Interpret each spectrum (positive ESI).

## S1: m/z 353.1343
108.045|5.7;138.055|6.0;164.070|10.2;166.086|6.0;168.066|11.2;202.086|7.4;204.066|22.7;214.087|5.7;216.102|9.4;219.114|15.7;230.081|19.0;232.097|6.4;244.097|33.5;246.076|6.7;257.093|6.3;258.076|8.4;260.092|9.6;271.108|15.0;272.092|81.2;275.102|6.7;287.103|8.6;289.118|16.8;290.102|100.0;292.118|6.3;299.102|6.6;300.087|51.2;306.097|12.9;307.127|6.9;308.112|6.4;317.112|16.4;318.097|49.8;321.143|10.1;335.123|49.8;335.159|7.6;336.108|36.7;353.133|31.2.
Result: Ion formula C16H21N2O7+; adduct and structure open. This scan alone may not settle the call. (p = 0.92). Eluted at 3.1 min.
Fragment ions: 108.045: C6H6NO+; 138.055: C7H8NO2+; 164.070: C9H10NO2+; 166.086: C9H12NO2+; 168.066: C8H10NO3+; 202.086: C12H12NO2+; 204.066: C11H10NO3+; 214.087: C13H12NO2+; 216.102: C13H14NO2+; 219.114: C12H15N2O2+; 230.081: C13H12NO3+; 232.097: C13H14NO3+; 244.097: C14H14NO3+; 246.076: C13H12NO4+; 258.076: C14H12NO4+ (loss of C2H9NO3); 260.092: C14H14NO4+ (loss of C2H7NO3); 271.108: C15H15N2O3+ (loss of CH6O4); 272.092: C15H14NO4+ (loss of CH7NO3); 287.103: C15H15N2O4+ (loss of CH6O3); 289.118: C15H17N2O4+ (loss of CH2O2 + H2O); 290.102: C15H16NO5+ (loss of CH5NO2); 292.118: C15H18NO5+ (loss of CH3NO2); 300.087: C16H14NO5+ (loss of 2 H2O + NH3); 306.097: C15H16NO6+ (loss of CH5NO); 308.112: C15H18NO6+ (loss of CH3NO); 318.097: C16H16NO6+ (loss of H2O + NH3); 335.123: C16H19N2O6+ (loss of H2O); 336.108: C16H18NO7+ (loss of NH3); 353.133: C16H21N2O7+ (precursor)

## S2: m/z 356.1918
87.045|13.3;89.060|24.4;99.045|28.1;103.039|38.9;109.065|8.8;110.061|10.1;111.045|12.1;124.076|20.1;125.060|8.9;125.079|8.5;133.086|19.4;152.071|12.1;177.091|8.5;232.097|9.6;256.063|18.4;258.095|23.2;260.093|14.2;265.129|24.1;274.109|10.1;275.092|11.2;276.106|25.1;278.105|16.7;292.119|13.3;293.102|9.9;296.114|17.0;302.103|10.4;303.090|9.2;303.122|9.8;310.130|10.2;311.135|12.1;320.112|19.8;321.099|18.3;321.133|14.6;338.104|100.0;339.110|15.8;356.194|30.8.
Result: Ion formula probably C14H30NO9+. This scan alone may not settle the call. Eluted at 3.2 min.

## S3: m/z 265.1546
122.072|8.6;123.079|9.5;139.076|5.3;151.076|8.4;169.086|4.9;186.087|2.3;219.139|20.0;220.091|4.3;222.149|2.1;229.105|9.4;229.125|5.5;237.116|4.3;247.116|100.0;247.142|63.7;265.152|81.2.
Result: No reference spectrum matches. Formula: undetermined. By mass alone: 151.076 C9H11O2+, 139.076 C8H11O2+. Eluted at 3.3 min.

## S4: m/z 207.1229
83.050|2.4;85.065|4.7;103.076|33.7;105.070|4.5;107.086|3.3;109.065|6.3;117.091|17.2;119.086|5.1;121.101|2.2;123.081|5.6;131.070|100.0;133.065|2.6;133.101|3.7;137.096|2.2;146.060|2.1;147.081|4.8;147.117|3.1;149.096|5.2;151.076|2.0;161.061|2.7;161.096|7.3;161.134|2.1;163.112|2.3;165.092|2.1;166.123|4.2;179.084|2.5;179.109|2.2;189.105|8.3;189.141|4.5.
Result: Ion formula probably C9H19O5+. (p = 0.79). Eluted at 3.3 min.
Fragment ions: 85.065: C5H9O+; 103.076: C5H11O2+; 105.070: C8H9+; 109.065: C7H9O+ (loss of C2H10O4); 117.091: C6H13O2+ (loss of C3H6O3); 131.070: C6H11O3+ (loss of C3H8O2)
Chance of each structure for C9H18O5 [M+H]+: 0.13 2-(2-hydroxypropoxy)propyl 2-hydroxypropanoate, CC(O)COC(C)COC(=O)C(C)O; 0.05 CC(O)COCC(C)OC(=O)C(C)O (in silico); 0.82 not listed

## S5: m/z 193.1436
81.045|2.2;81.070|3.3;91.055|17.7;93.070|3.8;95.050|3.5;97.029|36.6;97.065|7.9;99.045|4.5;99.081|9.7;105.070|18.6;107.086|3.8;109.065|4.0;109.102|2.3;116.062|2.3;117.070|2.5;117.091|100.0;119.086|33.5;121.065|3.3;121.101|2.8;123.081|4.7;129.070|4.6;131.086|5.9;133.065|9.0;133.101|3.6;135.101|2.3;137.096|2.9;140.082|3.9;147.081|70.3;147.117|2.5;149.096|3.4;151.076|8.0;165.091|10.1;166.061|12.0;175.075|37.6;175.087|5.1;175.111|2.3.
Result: Ion C9H21O4+, likely [M+H]+ of C9H20O4; structure open. Eluted at 3.4 min.

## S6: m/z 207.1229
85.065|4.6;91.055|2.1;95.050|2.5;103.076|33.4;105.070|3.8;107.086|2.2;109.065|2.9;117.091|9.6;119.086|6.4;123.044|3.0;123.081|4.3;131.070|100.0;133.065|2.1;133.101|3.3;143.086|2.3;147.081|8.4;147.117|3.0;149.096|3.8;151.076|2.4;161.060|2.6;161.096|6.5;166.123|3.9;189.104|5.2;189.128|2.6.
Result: Ion formula probably C9H19O5+. (p = 0.79). Eluted at 3.5 min.
Fragment ions: 85.065: C5H9O+; 103.076: C5H11O2+; 117.091: C6H13O2+ (loss of C3H6O3); 131.070: C6H11O3+ (loss of C3H8O2)
Chance of each structure for C9H18O5 [M+H]+: 0.13 2-(2-hydroxypropoxy)propyl 2-hydroxypropanoate, CC(O)COC(C)COC(=O)C(C)O; 0.05 CC(O)COCC(C)OC(=O)C(C)O (in silico); 0.82 not listed

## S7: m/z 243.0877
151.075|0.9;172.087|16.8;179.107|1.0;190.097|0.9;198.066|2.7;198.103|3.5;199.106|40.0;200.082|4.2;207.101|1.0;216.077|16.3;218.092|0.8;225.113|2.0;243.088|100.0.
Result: Ion formula C12H11N4O2+; adduct and structure open. Eluted at 3.6 min.

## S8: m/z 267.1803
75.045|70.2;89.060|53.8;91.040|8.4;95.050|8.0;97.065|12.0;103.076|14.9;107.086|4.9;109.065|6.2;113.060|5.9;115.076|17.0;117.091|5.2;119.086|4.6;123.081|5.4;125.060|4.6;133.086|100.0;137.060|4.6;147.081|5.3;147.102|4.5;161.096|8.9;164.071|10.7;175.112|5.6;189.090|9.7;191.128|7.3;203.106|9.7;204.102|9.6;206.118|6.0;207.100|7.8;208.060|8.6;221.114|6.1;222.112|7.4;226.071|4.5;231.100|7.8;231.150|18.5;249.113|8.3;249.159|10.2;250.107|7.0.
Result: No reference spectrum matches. Formula: undetermined. By mass alone: 117.091 C6H13O2+, 103.076 C5H11O2+, 91.040 C3H7O3+, 89.060 C4H9O2+. Eluted at 3.7 min.

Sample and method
Source given for the study: Bacillariophyta
Acquired on: Q Exactive
Preparation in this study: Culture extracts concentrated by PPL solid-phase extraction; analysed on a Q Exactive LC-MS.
Sample: extract: PPL solid-phase extraction
Study: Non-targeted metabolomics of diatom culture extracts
